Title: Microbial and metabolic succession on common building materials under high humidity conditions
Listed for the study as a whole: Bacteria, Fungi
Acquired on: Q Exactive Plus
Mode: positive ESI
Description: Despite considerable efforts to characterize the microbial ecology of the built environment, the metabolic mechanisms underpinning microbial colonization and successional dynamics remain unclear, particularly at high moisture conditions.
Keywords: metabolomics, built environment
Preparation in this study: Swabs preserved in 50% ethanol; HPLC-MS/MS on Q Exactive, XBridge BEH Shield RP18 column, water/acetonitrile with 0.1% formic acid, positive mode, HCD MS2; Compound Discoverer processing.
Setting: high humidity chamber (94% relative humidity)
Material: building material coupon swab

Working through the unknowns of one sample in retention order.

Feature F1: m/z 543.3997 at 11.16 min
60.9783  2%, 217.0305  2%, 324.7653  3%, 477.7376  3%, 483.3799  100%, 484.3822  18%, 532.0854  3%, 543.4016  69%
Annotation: Best ion formula, uncertain: C32H56NaO5+.
Fragment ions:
- 543.4016 = C32H56NaO5+ (precursor)
- 483.3799 = C30H52NaO3+ loss of C2H4O2

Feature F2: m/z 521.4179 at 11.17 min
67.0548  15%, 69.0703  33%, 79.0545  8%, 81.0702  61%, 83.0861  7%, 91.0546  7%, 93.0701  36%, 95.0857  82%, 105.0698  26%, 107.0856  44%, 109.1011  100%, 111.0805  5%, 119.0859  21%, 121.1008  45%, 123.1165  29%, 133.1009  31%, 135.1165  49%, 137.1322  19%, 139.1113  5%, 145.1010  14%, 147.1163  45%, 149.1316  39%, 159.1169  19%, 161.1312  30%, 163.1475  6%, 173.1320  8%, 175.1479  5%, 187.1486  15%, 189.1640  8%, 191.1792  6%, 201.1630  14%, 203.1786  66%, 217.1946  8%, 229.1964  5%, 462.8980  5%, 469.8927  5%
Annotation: Likely formula C32H56O5 ([M+H]+, ion C32H57O5+).
Fragment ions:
- 217.1946 = C16H25+
- 203.1786 = C15H23+
- 201.1630 = C15H21+
- 191.1792 = C14H23+
- 189.1640 = C14H21+
- 187.1486 = C14H19+
- 175.1479 = C13H19+
- 173.1320 = C13H17+
- 163.1475 = C12H19+
- 159.1169 = C12H15+
- 149.1316 = C11H17+
- 147.1163 = C11H15+
- 145.1010 = C11H13+
- 139.1113 = C9H15O+
- 137.1322 = C10H17+
- 135.1165 = C10H15+
- 133.1009 = C10H13+
- 123.1165 = C9H15+
- 121.1008 = C9H13+
- 119.0859 = C9H11+
- 111.0805 = C7H11O+
- 109.1011 = C8H13+
- 107.0856 = C8H11+
- 105.0698 = C8H9+
- 95.0857 = C7H11+
- 93.0701 = C7H9+
- 91.0546 = C7H7+
- 83.0861 = C6H11+
- 81.0702 = C6H9+
- 79.0545 = C6H7+
- 69.0703 = C5H9+
- 67.0548 = C5H7+

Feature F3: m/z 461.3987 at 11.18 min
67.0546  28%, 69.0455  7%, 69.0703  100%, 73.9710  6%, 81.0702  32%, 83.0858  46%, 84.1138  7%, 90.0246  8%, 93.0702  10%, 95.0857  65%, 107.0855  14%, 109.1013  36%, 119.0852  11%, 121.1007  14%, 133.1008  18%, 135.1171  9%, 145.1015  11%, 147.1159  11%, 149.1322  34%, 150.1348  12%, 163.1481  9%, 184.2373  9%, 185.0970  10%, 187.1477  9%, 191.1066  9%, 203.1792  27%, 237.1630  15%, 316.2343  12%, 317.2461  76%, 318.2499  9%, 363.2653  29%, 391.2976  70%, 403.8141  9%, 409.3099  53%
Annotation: Fragments with one fitting formula: 163.1481 C12H19+, 149.1322 C11H17+, 145.1015 C11H13+, 135.1171 C10H15+, 133.1008 C10H13+, 121.1007 C9H13+, 119.0852 C9H11+, 109.1013 C8H13+, 107.0855 C8H11+, 95.0857 C7H11+, 93.0702 C7H9+, 83.0858 C6H11+, 81.0702 C6H9+, 69.0703 C5H9+, 67.0546 C5H7+. Formula: undetermined. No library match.

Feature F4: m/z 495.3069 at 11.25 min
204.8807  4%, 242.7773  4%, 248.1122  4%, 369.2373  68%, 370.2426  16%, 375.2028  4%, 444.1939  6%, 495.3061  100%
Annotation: Best ion formula, uncertain: C29H44NaO5+. This ion alone may not settle the call.

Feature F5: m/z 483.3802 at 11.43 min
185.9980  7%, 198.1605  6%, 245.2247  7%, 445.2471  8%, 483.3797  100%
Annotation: Best ion formula, uncertain: C30H52NaO3+. This ion alone may not settle the call.

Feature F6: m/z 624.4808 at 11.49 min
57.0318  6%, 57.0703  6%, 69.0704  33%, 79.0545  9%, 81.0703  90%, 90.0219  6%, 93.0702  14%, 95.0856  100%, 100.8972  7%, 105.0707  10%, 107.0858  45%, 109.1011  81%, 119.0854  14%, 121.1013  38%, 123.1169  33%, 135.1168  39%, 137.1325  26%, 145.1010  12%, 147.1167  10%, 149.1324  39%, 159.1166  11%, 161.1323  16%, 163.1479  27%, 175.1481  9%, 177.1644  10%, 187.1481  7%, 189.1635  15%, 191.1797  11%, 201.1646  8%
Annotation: Best ion formula, uncertain: C36H66NO7+.
Fragment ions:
- 191.1797 = C14H23+
- 189.1635 = C14H21+
- 187.1481 = C14H19+
- 177.1644 = C13H21+
- 175.1481 = C13H19+
- 163.1479 = C12H19+
- 161.1323 = C12H17+
- 159.1166 = C12H15+
- 149.1324 = C11H17+
- 147.1167 = C11H15+
- 145.1010 = C11H13+
- 137.1325 = C10H17+
- 135.1168 = C10H15+
- 123.1169 = C9H15+
- 121.1013 = C9H13+
- 119.0854 = C9H11+
- 109.1011 = C8H13+
- 107.0858 = C8H11+
- 105.0707 = C8H9+
- 95.0856 = C7H11+
- 93.0702 = C7H9+
- 81.0703 = C6H9+
- 79.0545 = C6H7+
- 69.0704 = C5H9+
- 57.0703 = C4H9+

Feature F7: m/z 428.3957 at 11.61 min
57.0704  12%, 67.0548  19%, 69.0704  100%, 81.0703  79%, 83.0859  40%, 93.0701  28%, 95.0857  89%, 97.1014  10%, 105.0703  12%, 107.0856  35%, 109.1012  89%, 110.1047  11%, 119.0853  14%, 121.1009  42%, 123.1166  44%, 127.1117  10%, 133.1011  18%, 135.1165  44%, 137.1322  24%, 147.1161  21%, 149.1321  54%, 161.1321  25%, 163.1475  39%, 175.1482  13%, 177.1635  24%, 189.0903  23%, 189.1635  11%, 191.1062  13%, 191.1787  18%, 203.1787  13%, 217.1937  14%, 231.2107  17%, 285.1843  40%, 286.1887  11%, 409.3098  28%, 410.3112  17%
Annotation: Fragments with one fitting formula: 163.1475 C12H19+, 161.1321 C12H17+, 149.1321 C11H17+, 147.1161 C11H15+, 137.1322 C10H17+, 135.1165 C10H15+, 133.1011 C10H13+, 127.1117 C8H15O+, 123.1166 C9H15+, 121.1009 C9H13+, 119.0853 C9H11+, 109.1012 C8H13+, 107.0856 C8H11+, 105.0703 C8H9+, 97.1014 C7H13+, 95.0857 C7H11+, 93.0701 C7H9+, 83.0859 C6H11+, 81.0703 C6H9+, 69.0704 C5H9+, 67.0548 C5H7+, 57.0704 C4H9+. Formula: undetermined. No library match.

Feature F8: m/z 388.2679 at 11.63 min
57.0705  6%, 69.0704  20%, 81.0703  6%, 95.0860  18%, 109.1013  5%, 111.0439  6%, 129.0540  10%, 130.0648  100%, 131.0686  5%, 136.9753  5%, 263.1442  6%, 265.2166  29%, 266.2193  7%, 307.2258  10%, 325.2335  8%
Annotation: Best ion formula, uncertain: C20H38NO6+.
Chance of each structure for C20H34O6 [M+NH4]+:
- 6-keto-PGF1a, CCCCCC(O)C=CC1C(O)CC(O)C1CC(=O)CCCCC(=O)O (13%)
- other (87%)
Fragment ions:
- 307.2258 = C19H31O3+ loss of CH7NO3
- 265.2166 = C17H29O2+
- 130.0648 = C9H8N+
- 129.0540 = C6H9O3+
- 111.0439 = C6H7O2+
- 109.1013 = C8H13+
- 95.0860 = C7H11+
- 81.0703 = C6H9+
- 69.0704 = C5H9+
- 57.0705 = C4H9+

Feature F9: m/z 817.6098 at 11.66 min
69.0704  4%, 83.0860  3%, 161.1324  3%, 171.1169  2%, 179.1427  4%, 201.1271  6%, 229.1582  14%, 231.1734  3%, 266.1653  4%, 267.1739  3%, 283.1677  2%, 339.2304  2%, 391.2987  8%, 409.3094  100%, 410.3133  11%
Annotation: Best ion formula, uncertain: C56H81O4+. This ion alone may not settle the call.
Fragment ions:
- 409.3094 = C28H41O2+
- 391.2987 = C28H39O+
- 229.1582 = C16H21O+
- 201.1271 = C14H17O+
- 69.0704 = C5H9+

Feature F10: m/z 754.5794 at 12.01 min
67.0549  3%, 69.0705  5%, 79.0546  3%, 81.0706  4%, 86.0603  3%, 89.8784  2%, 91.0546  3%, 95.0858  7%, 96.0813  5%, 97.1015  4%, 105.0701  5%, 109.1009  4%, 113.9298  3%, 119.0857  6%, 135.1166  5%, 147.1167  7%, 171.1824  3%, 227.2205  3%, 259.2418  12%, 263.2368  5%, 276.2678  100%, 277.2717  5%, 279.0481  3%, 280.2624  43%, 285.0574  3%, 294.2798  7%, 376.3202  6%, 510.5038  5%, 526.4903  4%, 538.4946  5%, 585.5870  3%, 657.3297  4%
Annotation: Likely formula C43H79NO9 ([M+H]+, ion C43H80NO9+).
Fragment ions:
- 510.5038 = C36H64N+
- 376.3202 = C24H42NO2+
- 294.2798 = C19H36NO+
- 280.2624 = C18H34NO+
- 276.2678 = C19H34N+
- 263.2368 = C18H31O+
- 259.2418 = C19H31+
- 147.1167 = C11H15+
- 135.1166 = C10H15+
- 119.0857 = C9H11+
- 105.0701 = C8H9+
- 97.1015 = C7H13+
- 96.0813 = C6H10N+
- 95.0858 = C7H11+
- 69.0705 = C5H9+

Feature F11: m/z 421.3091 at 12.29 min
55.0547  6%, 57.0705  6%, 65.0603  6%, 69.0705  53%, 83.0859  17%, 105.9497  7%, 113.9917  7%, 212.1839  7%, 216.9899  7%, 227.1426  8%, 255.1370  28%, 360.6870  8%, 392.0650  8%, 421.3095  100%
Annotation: Formula candidates: C29H41O2+ 0.84. Assuming C29H41O2+: fragments: 255.1370 C17H19O2+, 227.1426 C16H19O+, 83.0859 C6H11+, 69.0705 C5H9+, 57.0705 C4H9+, 55.0547 C4H7+. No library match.

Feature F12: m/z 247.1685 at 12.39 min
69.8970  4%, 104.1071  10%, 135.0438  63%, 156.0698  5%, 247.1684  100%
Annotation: Best ion formula, uncertain: C16H23O2+.
Fragment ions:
- 247.1684 = C16H23O2+ (precursor)
- 135.0438 = C8H7O2+

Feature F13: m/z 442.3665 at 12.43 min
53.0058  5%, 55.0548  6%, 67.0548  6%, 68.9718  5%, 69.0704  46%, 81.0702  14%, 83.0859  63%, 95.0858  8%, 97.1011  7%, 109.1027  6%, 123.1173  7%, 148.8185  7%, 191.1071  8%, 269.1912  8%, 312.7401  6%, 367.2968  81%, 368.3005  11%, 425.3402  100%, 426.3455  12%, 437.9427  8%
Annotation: Best ion formula, uncertain: C29H48NO2+.
Fragment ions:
- 425.3402 = C29H45O2+ loss of NH3
- 191.1071 = C12H15O2+
- 123.1173 = C9H15+
- 97.1011 = C7H13+
- 95.0858 = C7H11+
- 83.0859 = C6H11+
- 81.0702 = C6H9+
- 69.0704 = C5H9+
- 67.0548 = C5H7+
- 55.0548 = C4H7+

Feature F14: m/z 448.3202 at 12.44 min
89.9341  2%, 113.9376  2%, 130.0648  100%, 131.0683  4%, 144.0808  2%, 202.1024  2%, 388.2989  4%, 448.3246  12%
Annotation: Best ion formula, uncertain: C30H42NO2+.
Fragment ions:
- 448.3246 = C30H42NO2+ (precursor)
- 388.2989 = C28H38N+ loss of C2H4O2
- 130.0648 = C9H8N+

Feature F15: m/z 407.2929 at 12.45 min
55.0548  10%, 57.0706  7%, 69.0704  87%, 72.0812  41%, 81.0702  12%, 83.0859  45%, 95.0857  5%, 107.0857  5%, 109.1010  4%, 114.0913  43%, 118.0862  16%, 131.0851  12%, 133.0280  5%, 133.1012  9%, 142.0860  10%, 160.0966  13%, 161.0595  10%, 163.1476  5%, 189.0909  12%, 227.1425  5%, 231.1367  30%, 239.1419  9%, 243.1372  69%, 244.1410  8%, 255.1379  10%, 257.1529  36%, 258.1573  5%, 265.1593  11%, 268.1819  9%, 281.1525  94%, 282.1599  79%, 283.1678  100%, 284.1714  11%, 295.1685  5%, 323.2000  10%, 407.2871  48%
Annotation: Likely formula C28H38O2 ([M+H]+, ion C28H39O2+).
Fragment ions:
- 323.2000 = C22H27O2+ loss of C6H12
- 295.1685 = C20H23O2+
- 283.1678 = C19H23O2+
- 282.1599 = C19H22O2+•
- 281.1525 = C19H21O2+
- 265.1593 = C19H21O+
- 257.1529 = C17H21O2+
- 255.1379 = C17H19O2+
- 243.1372 = C16H19O2+
- 239.1419 = C17H19O+
- 231.1367 = C15H19O2+
- 227.1425 = C16H19O+
- 189.0909 = C12H13O2+
- 163.1476 = C12H19+
- 161.0595 = C10H9O2+
- 133.1012 = C10H13+
- 133.0280 = C8H5O2+
- 131.0851 = C10H11+
- 107.0857 = C8H11+
- 95.0857 = C7H11+
- 83.0859 = C6H11+
- 81.0702 = C6H9+
- 69.0704 = C5H9+
- 57.0706 = C4H9+
- 55.0548 = C4H7+
